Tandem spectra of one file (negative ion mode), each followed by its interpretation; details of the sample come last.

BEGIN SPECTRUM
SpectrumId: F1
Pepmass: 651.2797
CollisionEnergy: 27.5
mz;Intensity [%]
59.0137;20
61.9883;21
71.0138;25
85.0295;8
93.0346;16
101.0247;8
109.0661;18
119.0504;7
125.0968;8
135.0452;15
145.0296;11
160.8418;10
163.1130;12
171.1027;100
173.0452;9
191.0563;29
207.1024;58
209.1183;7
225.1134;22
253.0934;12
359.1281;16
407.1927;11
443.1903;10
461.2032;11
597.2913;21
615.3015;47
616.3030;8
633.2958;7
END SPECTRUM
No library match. No confident formula. Low-mass fragments fit 171.1027 C9H15O3-, 163.1130 C11H15O-, 109.0661 C7H9O-, 101.0247 C4H5O3-, 93.0346 C6H5O-, 85.0295 C4H5O2-, 71.0138 C3H3O2-, 59.0137 C2H3O2-.

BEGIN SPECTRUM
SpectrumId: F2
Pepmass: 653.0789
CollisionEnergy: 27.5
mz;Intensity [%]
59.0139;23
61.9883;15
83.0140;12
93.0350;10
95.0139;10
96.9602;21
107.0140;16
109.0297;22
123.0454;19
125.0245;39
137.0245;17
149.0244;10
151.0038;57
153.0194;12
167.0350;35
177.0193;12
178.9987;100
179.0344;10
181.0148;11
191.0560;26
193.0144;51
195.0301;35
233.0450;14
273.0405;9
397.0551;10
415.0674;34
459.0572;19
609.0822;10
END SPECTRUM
Best ion formula, uncertain: C30H21O17-. Estimated probability 0.63.
Assigned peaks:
459.0572 = C21H15O12-
415.0674 = C20H15O10-
273.0405 = C14H9O6-
195.0301 = C9H7O5-
193.0144 = C9H5O5-
181.0148 = C8H5O5-
179.0344 = C9H7O4-
177.0193 = C9H5O4-
167.0350 = C8H7O4-
153.0194 = C7H5O4-
149.0244 = C8H5O3-
137.0245 = C7H5O3-
125.0245 = C6H5O3-
123.0454 = C7H7O2-
109.0297 = C6H5O2-
95.0139 = C5H3O2-
93.0350 = C6H5O-
83.0140 = C4H3O2-
59.0139 = C2H3O2-

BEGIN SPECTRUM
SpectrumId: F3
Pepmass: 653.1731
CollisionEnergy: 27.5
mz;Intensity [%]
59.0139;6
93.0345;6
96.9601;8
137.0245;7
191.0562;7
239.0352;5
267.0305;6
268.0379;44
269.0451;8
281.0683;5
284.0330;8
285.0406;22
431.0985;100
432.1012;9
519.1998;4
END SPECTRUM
[M+CH3COO]- of C27H30O15; a weak lead is O=c1c(-c2ccc(OC3OC(CO)C(O)C(O)C3O)cc2)coc2cc(OC3OC(CO)C(O)C(O)C3O)cc(O)c12 or something close to it. Estimated probability 0.51.
Assigned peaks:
431.0985 = C21H19O10-
285.0406 = C15H9O6-
281.0683 = C13H13O7-
268.0379 = C15H8O5-•
191.0562 = C7H11O6-
137.0245 = C7H5O3-
93.0345 = C6H5O-
59.0139 = C2H3O2-
Possible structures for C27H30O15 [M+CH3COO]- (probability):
O=c1c(-c2ccc(OC3OC(CO)C(O)C(O)C3O)cc2)coc2cc(OC3OC(CO)C(O)C(O)C3O)cc(O)c12, p=13%
not listed, p=87%

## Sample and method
Species named by the depositors: Juncus setchuensis
Acquired on: Q Exactive
Study: Reference metabolome of Juncus setchuensis, several tissues, redundant spectra removed
